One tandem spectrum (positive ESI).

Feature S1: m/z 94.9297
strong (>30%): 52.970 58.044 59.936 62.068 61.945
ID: Reads as inorganic or metal-containing ion. (p = 0.65). RT = 17.1 min Collision energy 35.

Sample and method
Organism or sample type: Vibrio cholerae
Acquired on: Thermo Fusion Orbitrap
Study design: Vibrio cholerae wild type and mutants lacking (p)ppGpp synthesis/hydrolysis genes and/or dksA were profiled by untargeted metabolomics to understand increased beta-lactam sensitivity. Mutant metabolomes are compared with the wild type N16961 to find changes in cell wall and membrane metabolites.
Material: bacterial cells
Method: hilic pos
Strain: N16961 background
Run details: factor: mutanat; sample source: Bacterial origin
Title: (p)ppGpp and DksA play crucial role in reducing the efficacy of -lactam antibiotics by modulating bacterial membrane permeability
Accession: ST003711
